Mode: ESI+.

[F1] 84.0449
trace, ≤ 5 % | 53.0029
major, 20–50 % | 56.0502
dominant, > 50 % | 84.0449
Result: Tentative composition C4H6NO+. Elutes at 23.1 min. Collision energy 30.
Fragment ions: 56.0502 C3H6N+ | 84.0449 precursor

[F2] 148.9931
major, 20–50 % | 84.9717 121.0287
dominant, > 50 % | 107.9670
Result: Reads as inorganic or metal-containing ion. This scan alone may not settle the call. Elutes at 23.0 min. Collision energy 30.

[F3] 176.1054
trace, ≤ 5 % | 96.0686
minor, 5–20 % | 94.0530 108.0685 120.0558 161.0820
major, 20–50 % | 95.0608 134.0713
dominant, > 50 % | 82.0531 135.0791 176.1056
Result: By mass alone: 161.0820 C8H9N4+, 134.0713 C7H8N3+, 120.0558 C6H6N3+. No formula scored well. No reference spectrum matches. Elutes at 23.1 min. Collision energy 30.

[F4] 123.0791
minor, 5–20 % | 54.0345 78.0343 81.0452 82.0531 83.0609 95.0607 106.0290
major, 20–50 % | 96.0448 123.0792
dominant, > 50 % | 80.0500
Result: By mass alone: 95.0607 C5H7N2+, 83.0609 C4H7N2+, 81.0452 C4H5N2+, 80.0500 C5H6N+, 78.0343 C5H4N+. No formula scored well. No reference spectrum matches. Elutes at 23.0 min. Collision energy 30.

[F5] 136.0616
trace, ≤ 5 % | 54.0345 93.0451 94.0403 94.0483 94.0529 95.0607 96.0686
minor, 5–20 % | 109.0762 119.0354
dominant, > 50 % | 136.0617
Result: Composition C5H6N5+; not identified further. The spectrum may be mixed. Elutes at 23.0 min. Collision energy 30.

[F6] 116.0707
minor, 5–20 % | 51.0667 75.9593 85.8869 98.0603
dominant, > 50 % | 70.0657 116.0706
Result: Ion C5H10NO2+, likely [M+H]+ of C5H9NO2; structure open. Elutes at 23.0 min. Collision energy 30.
Fragment ions: 70.0657 C4H8N+ | 98.0603 C5H8NO+ | 116.0706 precursor
Candidates for C5H9NO2 [M+H]+, with the chance of each: 0.24 Proline, O=C(O)C1CCCN1 | 0.03 2-hydroxy-3-methylbut-3-enamide, C=C(C)C(O)C(N)=O | 0.73 something else

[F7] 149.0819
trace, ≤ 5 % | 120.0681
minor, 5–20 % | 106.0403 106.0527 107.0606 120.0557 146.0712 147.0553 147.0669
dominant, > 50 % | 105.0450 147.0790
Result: Ion C7H9N4+, likely [M+H]+ of C7H8N4; structure open. Much of the strong signal is not assigned to this ion. Elutes at 23.0 min. Collision energy 30.

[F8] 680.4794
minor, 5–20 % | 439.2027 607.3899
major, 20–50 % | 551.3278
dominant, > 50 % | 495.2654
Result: Tentatively Tris(2,4-di-tert-butylphenyl)phosphate, CC(C)(C)c1ccc(OP(=O)(Oc2ccc(C(C)(C)C)cc2C(C)(C)C)Oc2ccc(C(C)(C)C)cc2C(C)(C)C)c(C(C)(C)C)c1 or a related isomer (C42H63O4P, [M+NH4]+). Likely class: Organic phosphoric acids and derivatives. Elutes at 22.8 min. Collision energy 30.
Fragment ions: 439.2027 C26H32O4P+ | 495.2654 C30H40O4P+ | 551.3278 C34H48O4P+ | 607.3899 C38H56O4P+
Candidates for C42H63O4P [M+NH4]+, with the chance of each: 0.32 Tris(2,4-di-tert-butylphenyl)phosphate, CC(C)(C)c1ccc(OP(=O)(Oc2ccc(C(C)(C)C)cc2C(C)(C)C)Oc2ccc(C(C)(C)C)cc2C(C)(C)C)c(C(C)(C)C)c1 | 0.68 something else

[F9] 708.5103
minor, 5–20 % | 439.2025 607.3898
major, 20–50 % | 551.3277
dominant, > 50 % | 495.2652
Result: Candidate ion formulas, none certain: C44H71NO4P+ 0.31. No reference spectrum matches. Elutes at 22.9 min. Collision energy 30.

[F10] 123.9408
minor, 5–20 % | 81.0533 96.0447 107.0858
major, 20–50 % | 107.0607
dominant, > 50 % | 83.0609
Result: No formula scored well. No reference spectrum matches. Elutes at 22.8 min. Collision energy 30.

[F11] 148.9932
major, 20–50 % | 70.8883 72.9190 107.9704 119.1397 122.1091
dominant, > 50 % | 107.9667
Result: Reads as inorganic or metal-containing ion. Elutes at 22.9 min. Collision energy 30.

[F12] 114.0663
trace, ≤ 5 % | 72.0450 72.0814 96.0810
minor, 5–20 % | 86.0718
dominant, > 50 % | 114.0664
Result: [M+H]+ of C4H7N3O; best candidate, uncertain: Creatinine, CN1CC(=O)NC1=N. Elutes at 22.9 min. Collision energy 30.
Fragment ions: 72.0450 C3H6NO+ | 86.0718 C3H8N3+ | 114.0664 precursor
Candidates for C4H7N3O [M+H]+, with the chance of each: 0.59 Creatinine, CN1CC(=O)NC1=N | 0.41 something else

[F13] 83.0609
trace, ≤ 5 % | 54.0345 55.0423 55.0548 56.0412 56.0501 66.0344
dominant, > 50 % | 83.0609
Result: Neutral losses: NH3 to 66.0344, HCN to 56.0501. No formula scored well. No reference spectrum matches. Elutes at 23.1 min. Collision energy 30.

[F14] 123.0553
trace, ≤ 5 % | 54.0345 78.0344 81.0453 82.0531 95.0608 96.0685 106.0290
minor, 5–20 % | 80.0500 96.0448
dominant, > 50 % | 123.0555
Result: [M+H]+ of C6H6N2O; best candidate, uncertain: Nicotinamide, NC(=O)c1cccnc1. Likely class: Pyridines and derivatives. The spectrum may be mixed. Elutes at 23.0 min. Collision energy 30.
Fragment ions: 54.0345 C3H4N+ | 78.0344 C5H4N+ | 80.0500 C5H6N+ | 81.0453 C4H5N2+ | 95.0608 C5H7N2+ | 96.0448 C5H6NO+ | 106.0290 C6H4NO+ | 123.0555 precursor
Candidates for C6H6N2O [M+H]+, with the chance of each: 0.62 Nicotinamide, NC(=O)c1cccnc1 | 0.13 1,3-dihydropyrrolo[1,2-b]pyrazol-2-one, O=C1Cc2cccn2N1 | 0.05 Isonicotinamide, NC(=O)c1ccncc1 | 0.04 3-amino-4-iminocyclohexa-2,5-dien-1-one, N=C1C=CC(=O)C=C1N | 0.16 something else

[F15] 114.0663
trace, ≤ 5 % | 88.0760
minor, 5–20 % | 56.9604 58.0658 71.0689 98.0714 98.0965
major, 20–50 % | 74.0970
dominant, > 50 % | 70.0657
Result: Composition C4H8N3O+; not identified further. This scan alone may not settle the call. Elutes at 23.0 min. Collision energy 30.

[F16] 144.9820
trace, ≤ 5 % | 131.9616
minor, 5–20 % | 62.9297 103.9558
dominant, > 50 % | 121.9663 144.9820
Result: Reads as inorganic or metal-containing ion. Elutes at 22.8 min. Collision energy 30.

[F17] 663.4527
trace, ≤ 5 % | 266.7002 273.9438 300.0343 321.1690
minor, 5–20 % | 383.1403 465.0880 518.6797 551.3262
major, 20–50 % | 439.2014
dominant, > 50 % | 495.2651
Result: Likely Tris(2,4-di-tert-butylphenyl)phosphate, CC(C)(C)c1ccc(OP(=O)(Oc2ccc(C(C)(C)C)cc2C(C)(C)C)Oc2ccc(C(C)(C)C)cc2C(C)(C)C)c(C(C)(C)C)c1 or a close isomer (C42H63O4P, [M+H]+). Elutes at 23.0 min. Collision energy 30.
Fragment ions: 383.1403 C22H24O4P+ | 495.2651 C30H40O4P+
Candidates for C42H63O4P [M+H]+, with the chance of each: 0.42 Tris(2,4-di-tert-butylphenyl)phosphate, CC(C)(C)c1ccc(OP(=O)(Oc2ccc(C(C)(C)C)cc2C(C)(C)C)Oc2ccc(C(C)(C)C)cc2C(C)(C)C)c(C(C)(C)C)c1 | 0.03 tris(3,5-ditert-butylphenyl) phosphate, CC(C)(C)c1cc(OP(=O)(Oc2cc(C(C)(C)C)cc(C(C)(C)C)c2)Oc2cc(C(C)(C)C)cc(C(C)(C)C)c2)cc(C(C)(C)C)c1 | 0.55 something else

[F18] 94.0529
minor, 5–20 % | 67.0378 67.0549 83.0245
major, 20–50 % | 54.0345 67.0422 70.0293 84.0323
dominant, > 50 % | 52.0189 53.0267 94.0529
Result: Neutral losses: HCN to 67.0422. No formula scored well. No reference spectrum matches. Elutes at 23.1 min. Collision energy 30.

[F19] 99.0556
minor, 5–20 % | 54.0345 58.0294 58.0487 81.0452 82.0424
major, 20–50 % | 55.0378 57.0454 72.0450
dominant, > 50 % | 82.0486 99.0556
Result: Neutral losses: H2O to 81.0452, HCN to 72.0450, C2H2O to 57.0454, CH3NO to 54.0345. By mass alone: 81.0452 C4H5N2+. No formula scored well. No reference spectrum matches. Elutes at 23.1 min. Collision energy 30.

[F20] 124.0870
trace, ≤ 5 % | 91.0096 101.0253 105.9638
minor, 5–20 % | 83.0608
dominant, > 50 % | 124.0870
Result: Tentative composition C6H10N3+. Elutes at 23.1 min. Collision energy 30.
Fragment ions: 83.0608 C4H7N2+ | 124.0870 precursor

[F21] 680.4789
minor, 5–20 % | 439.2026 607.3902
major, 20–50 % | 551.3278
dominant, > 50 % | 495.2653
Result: Tentatively Tris(2,4-di-tert-butylphenyl)phosphate, CC(C)(C)c1ccc(OP(=O)(Oc2ccc(C(C)(C)C)cc2C(C)(C)C)Oc2ccc(C(C)(C)C)cc2C(C)(C)C)c(C(C)(C)C)c1 or a related isomer (C42H63O4P, [M+NH4]+). Elutes at 22.9 min. Collision energy 30.
Fragment ions: 439.2026 C26H32O4P+ | 495.2653 C30H40O4P+ | 551.3278 C34H48O4P+ | 607.3902 C38H56O4P+
Candidates for C42H63O4P [M+NH4]+, with the chance of each: 0.31 Tris(2,4-di-tert-butylphenyl)phosphate, CC(C)(C)c1ccc(OP(=O)(Oc2ccc(C(C)(C)C)cc2C(C)(C)C)Oc2ccc(C(C)(C)C)cc2C(C)(C)C)c(C(C)(C)C)c1 | 0.69 something else

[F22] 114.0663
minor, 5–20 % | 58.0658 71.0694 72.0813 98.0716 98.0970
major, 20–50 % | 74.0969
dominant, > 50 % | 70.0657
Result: Tentative composition C4H8N3O+. This scan alone may not settle the call. Elutes at 22.9 min. Collision energy 30.

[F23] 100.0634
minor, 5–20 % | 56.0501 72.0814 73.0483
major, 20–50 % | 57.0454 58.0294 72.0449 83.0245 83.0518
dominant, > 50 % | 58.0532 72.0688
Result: Neutral losses: CO to 72.0688, C2H2O to 58.0532. By mass alone: 72.0449 C3H6NO+. No formula scored well. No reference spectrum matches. Elutes at 23.1 min. Collision energy 30.

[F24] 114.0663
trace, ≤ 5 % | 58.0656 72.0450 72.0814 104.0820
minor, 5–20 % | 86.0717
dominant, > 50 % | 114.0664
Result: Likely Creatinine, CN1CC(=O)NC1=N or a close isomer (C4H7N3O, [M+H]+). Elutes at 23.0 min. Collision energy 30.
Fragment ions: 72.0450 C3H6NO+ | 86.0717 C3H8N3+ | 114.0664 precursor
Candidates, with the chance of each: 0.36 Creatinine, CN1CC(=O)NC1=N as [M+H]+ | 0.05 Creatine, CN(CC(=O)O)C(=N)N as [M+H-H2O]+ | 0.59 something else

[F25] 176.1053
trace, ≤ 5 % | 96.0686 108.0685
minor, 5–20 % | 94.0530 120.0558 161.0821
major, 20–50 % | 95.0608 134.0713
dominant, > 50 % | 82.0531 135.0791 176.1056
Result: By mass alone: 161.0821 C8H9N4+, 134.0713 C7H8N3+, 120.0558 C6H6N3+. No formula scored well. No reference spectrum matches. Elutes at 23.0 min. Collision energy 30.

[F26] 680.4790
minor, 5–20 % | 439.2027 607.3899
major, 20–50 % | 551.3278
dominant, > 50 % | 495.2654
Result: Tentatively Tris(2,4-di-tert-butylphenyl)phosphate, CC(C)(C)c1ccc(OP(=O)(Oc2ccc(C(C)(C)C)cc2C(C)(C)C)Oc2ccc(C(C)(C)C)cc2C(C)(C)C)c(C(C)(C)C)c1 or a related isomer (C42H63O4P, [M+NH4]+). Elutes at 23.0 min. Collision energy 30.
Fragment ions: 439.2027 C26H32O4P+ | 495.2654 C30H40O4P+ | 551.3278 C34H48O4P+ | 607.3899 C38H56O4P+
Candidates for C42H63O4P [M+NH4]+, with the chance of each: 0.32 Tris(2,4-di-tert-butylphenyl)phosphate, CC(C)(C)c1ccc(OP(=O)(Oc2ccc(C(C)(C)C)cc2C(C)(C)C)Oc2ccc(C(C)(C)C)cc2C(C)(C)C)c(C(C)(C)C)c1 | 0.68 something else

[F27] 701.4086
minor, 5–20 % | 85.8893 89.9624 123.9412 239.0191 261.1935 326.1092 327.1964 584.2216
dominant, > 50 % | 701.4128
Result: Composition C42H63KO4P+; not identified further. This ion alone may not settle the call. Elutes at 22.9 min. Collision energy 30.

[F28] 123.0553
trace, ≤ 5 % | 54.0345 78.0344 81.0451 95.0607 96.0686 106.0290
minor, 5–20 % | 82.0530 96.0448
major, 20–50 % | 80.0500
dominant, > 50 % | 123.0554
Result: [M+H]+ of C6H6N2O, probably Nicotinamide, NC(=O)c1cccnc1. Likely class: Pyridines and derivatives. The spectrum may be mixed. Elutes at 23.1 min. Collision energy 30.
Fragment ions: 54.0345 C3H4N+ | 78.0344 C5H4N+ | 80.0500 C5H6N+ | 81.0451 C4H5N2+ | 95.0607 C5H7N2+ | 96.0448 C5H6NO+ | 106.0290 C6H4NO+ | 123.0554 precursor
Candidates for C6H6N2O [M+H]+, with the chance of each: 0.87 Nicotinamide, NC(=O)c1cccnc1 | 0.13 something else

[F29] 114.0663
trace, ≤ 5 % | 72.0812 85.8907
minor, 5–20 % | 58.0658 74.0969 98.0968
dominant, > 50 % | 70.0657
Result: Tentative composition C4H8N3O+. This scan alone may not settle the call. Elutes at 22.8 min. Collision energy 30.

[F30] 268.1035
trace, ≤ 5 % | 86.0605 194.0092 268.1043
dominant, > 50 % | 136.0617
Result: [M+H]+ of C10H13N5O4; best candidate, uncertain: Adenosine, Nc1ncnc2c1ncn2C1OC(CO)C(O)C1O. Likely class: Purine nucleosides. Elutes at 22.9 min. Collision energy 30.
Fragment ions: 136.0617 C5H6N5+ | 268.1043 precursor
Candidates for C10H13N5O4 [M+H]+, with the chance of each: 0.64 Adenosine, Nc1ncnc2c1ncn2C1OC(CO)C(O)C1O | 0.36 something else

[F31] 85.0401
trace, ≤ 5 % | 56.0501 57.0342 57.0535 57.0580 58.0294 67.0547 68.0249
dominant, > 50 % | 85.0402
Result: Neutral losses: HCN to 58.0294. No formula scored well. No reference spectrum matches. Elutes at 23.1 min. Collision energy 30.

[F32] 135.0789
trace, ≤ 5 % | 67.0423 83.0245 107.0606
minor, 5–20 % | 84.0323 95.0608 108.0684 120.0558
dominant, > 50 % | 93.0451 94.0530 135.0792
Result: Neutral losses: HCN to 108.0684. By mass alone: 120.0558 C6H6N3+, 95.0608 C5H7N2+, 93.0451 C5H5N2+. No formula scored well. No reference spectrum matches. Elutes at 23.0 min. Collision energy 30.

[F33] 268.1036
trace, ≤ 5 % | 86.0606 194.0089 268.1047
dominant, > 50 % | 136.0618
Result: [M+H]+ of C10H13N5O4; best candidate, uncertain: Adenosine, Nc1ncnc2c1ncn2C1OC(CO)C(O)C1O. Elutes at 22.9 min. Collision energy 30.
Fragment ions: 136.0618 C5H6N5+ | 268.1047 precursor
Candidates for C10H13N5O4 [M+H]+, with the chance of each: 0.64 Adenosine, Nc1ncnc2c1ncn2C1OC(CO)C(O)C1O | 0.36 something else

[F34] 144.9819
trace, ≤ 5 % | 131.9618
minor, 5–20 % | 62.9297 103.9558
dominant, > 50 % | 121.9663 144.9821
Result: Reads as inorganic or metal-containing ion. Elutes at 22.9 min. Collision energy 30.

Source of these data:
Sample origin: Mus musculus
Mass spectrometer: Thermo Q Exactive HF-X Orbitrap
Study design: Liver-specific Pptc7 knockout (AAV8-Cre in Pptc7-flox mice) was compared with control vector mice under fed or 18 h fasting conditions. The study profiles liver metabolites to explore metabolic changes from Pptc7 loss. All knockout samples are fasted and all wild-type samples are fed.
This injection: treatment: fed (control); extract: acetonitrile/methanol/water 4/4/2; genotype: wild type; method: HILIC positive mode; material: Liver
Data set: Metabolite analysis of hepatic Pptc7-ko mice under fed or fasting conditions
